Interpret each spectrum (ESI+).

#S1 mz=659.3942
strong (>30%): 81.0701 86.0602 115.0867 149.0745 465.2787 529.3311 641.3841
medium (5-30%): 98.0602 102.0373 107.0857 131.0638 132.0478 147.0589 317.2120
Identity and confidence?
Precursor loses H2O to 641.3841. Fragments with one fitting formula: 115.0867 C5H11N2O+, 107.0857 C8H11+, 98.0602 C5H8NO+, 86.0602 C4H8NO+, 81.0701 C6H9+. Tentative formulas, best first: C33H59N2O9S+, score 0.40. Retention time: 706 s.

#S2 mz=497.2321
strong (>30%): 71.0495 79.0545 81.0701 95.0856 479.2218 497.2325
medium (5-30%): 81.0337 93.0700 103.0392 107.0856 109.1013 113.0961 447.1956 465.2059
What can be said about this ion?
Precursor loses H2O to 479.2218, CH4O to 465.2059. Tentative formulas, best first: C32H33O5+, score 0.82; C24H37N2O7S+, score 0.15. If C32H33O5+: peaks explained: 479.2218 C32H31O4+, 465.2059 C31H29O4+, 447.1956 C31H27O3+, 113.0961 C7H13O+, 109.1013 C8H13+, 107.0856 C8H11+, 103.0392 C4H7O3+, 95.0856 C7H11+, 93.0700 C7H9+, 81.0701 C6H9+, 81.0337 C5H5O+, 79.0545 C6H7+, 71.0495 C4H7O+. Retention time: 720 s.

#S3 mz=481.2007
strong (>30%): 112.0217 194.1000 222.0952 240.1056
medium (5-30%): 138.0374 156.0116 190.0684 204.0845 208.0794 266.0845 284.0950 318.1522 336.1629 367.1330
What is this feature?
Tentative formulas, best first: C23H33N2O7S+, score 0.37. Retention time: 726 s.

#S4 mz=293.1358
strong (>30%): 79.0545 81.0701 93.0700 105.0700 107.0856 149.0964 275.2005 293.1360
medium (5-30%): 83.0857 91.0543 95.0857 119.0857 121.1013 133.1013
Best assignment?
The ion is C14H22NaO5+. Another ion of the same compound would help confirm this. Estimated probability 0.96. Retention time: 729 s.
Fragment ions: 293.1360 C14H22NaO5+ (precursor); 149.0964 C10H13O+; 133.1013 C10H13+; 121.1013 C9H13+; 119.0857 C9H11+; 107.0856 C8H11+; 105.0700 C8H9+; 95.0857 C7H11+; 93.0700 C7H9+; 91.0543 C7H7+; 83.0857 C6H11+; 81.0701 C6H9+; 79.0545 C6H7+

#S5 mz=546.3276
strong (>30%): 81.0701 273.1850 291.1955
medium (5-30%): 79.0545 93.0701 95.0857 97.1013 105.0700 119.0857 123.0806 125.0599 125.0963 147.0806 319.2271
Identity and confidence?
Ion C27H48NO10+, likely [M+NH4]+ of C27H44O10; structure open. Estimated probability 0.88. Retention time: 736 s.
Fragment ions: 319.2271 C20H31O3+; 291.1955 C18H27O3+; 273.1850 C18H25O2+; 147.0806 C10H11O+; 125.0963 C8H13O+; 125.0599 C7H9O2+; 123.0806 C8H11O+; 119.0857 C9H11+; 105.0700 C8H9+; 97.1013 C7H13+; 95.0857 C7H11+; 93.0701 C7H9+; 81.0701 C6H9+; 79.0545 C6H7+

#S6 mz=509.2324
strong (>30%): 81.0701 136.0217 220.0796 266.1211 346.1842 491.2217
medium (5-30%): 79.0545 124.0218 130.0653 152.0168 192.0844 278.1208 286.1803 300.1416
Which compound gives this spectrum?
Precursor loses H2O to 491.2217. Tentative formulas, best first: C25H37N2O7S+, score 0.54. Top candidate: [M+H]+ of C25H36N2O7S. If C25H37N2O7S+: peaks explained: 491.2217 C25H35N2O6S+, 346.1842 C20H28NO2S+, 300.1416 C18H22NOS+, 286.1803 C18H24NO2+, 278.1208 C15H20NO2S+, 266.1211 C14H20NO2S+, 220.0796 C12H14NOS+, 192.0844 C11H14NS+, 152.0168 C7H6NOS+, 136.0217 C7H6NS+, 130.0653 C9H8N+, 124.0218 C6H6NS+, 81.0701 C6H9+, 79.0545 C6H7+. Retention time: 737 s.

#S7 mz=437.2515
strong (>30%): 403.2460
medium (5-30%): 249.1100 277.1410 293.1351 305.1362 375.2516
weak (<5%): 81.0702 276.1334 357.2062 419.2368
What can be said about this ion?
Tentative formulas, best first: C22H38NaO7+, score 0.44. Retention time: 743 s.

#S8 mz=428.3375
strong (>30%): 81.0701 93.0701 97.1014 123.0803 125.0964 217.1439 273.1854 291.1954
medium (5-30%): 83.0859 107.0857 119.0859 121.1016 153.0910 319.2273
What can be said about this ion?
Ion formula probably C24H46NO5+. The call may need more than this one scan. Estimated probability 0.55. Retention time: 745 s.
Fragment ions: 217.1439 C11H21O4+; 153.0910 C9H13O2+; 125.0964 C8H13O+; 123.0803 C8H11O+; 121.1016 C9H13+; 119.0859 C9H11+; 107.0857 C8H11+; 97.1014 C7H13+; 93.0701 C7H9+; 83.0859 C6H11+; 81.0701 C6H9+

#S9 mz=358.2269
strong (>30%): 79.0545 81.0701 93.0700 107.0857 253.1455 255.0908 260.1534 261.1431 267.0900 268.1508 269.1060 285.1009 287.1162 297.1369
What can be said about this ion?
Fragments with one fitting formula: 107.0857 C8H11+, 93.0700 C7H9+, 81.0701 C6H9+, 79.0545 C6H7+. Retention time: 754 s.

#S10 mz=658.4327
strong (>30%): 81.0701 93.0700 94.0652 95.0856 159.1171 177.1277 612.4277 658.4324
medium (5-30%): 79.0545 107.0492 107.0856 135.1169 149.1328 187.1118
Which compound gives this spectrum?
Precursor loses CH2O2 to 612.4277. Tentative formulas, best first: C38H60NO8+, score 0.89. Top candidate: [M+H]+ of C38H59NO8. If C38H60NO8+: assigned ions: 612.4277 C37H58NO6+, 187.1118 C13H15O+, 177.1277 C12H17O+, 159.1171 C12H15+, 149.1328 C11H17+, 135.1169 C10H15+, 107.0856 C8H11+, 107.0492 C7H7O+, 95.0856 C7H11+, 94.0652 C6H8N+, 93.0700 C7H9+, 81.0701 C6H9+, 79.0545 C6H7+. Retention time: 768 s.

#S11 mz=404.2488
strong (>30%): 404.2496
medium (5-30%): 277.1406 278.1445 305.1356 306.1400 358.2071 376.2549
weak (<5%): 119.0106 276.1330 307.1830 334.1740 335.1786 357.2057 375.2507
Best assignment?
Precursor loses CO to 376.2549, C2H6O to 358.2071. Retention time: 772 s.

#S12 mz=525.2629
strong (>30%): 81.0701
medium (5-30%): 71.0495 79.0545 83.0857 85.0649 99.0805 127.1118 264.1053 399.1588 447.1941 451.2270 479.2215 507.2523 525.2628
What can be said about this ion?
Precursor loses H2O to 507.2523, C2H6O to 479.2215. Tentative formulas, best first: C26H41N2O7S+, score 0.53. Top candidate: [M+H]+ of C26H40N2O7S. If C26H41N2O7S+: main product ions: 507.2523 C26H39N2O6S+, 479.2215 C24H35N2O6S+, 451.2270 C23H35N2O5S+, 447.1941 C23H31N2O5S+, 399.1588 C18H27N2O6S+, 264.1053 C14H18NO2S+, 127.1118 C8H15O+, 99.0805 C6H11O+, 85.0649 C5H9O+, 83.0857 C6H11+, 81.0701 C6H9+, 79.0545 C6H7+, 71.0495 C4H7O+. Retention time: 781 s.

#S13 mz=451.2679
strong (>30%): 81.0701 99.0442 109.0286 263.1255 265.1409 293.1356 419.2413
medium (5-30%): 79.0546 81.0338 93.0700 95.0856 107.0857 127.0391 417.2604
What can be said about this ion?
Precursor loses CH4O to 419.2413. Fragments with one fitting formula: 127.0391 C6H7O3+, 109.0286 C6H5O2+, 107.0857 C8H11+, 99.0442 C5H7O2+, 95.0856 C7H11+, 93.0700 C7H9+, 81.0701 C6H9+, 81.0338 C5H5O+, 79.0546 C6H7+. Tentative formulas, best first: C23H40NaO7+, score 0.10. Retention time: 782 s.

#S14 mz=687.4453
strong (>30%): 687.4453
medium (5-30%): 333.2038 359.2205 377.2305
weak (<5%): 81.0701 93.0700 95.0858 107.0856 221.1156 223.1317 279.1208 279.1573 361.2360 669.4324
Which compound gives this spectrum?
Ion formula probably C38H64NaO9+. Estimated probability 0.57. Retention time: 800 s.
Fragment ions: 687.4453 C38H64NaO9+ (precursor); 669.4324 C38H62NaO8+ (H2O lost); 377.2305 C20H34NaO5+; 333.2038 C18H30NaO4+; 279.1573 C14H24NaO4+; 279.1208 C13H20NaO5+; 223.1317 C11H20NaO3+; 221.1156 C11H18NaO3+; 107.0856 C8H11+; 95.0858 C7H11+; 93.0700 C7H9+; 81.0701 C6H9+

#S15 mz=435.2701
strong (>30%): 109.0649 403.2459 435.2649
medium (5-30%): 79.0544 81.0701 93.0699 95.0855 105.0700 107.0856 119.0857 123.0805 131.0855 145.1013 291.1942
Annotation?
Fragments with one fitting formula: 145.1013 C11H13+, 131.0855 C10H11+, 119.0857 C9H11+, 109.0649 C7H9O+, 107.0856 C8H11+, 105.0700 C8H9+, 95.0855 C7H11+, 93.0699 C7H9+, 81.0701 C6H9+, 79.0544 C6H7+. Tentative formulas, best first: C20H39N2O8+, score 0.37. Retention time: 810 s.

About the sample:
Source given for the study: Solanum lycopersicum
Instrument: Q Exactive
Sample metadata: material: soil; method: Scherzo column, positive ESI, Q Exactive; extract: methanol-water (1:1)
Study: Tomato Endophyte Positive Mode
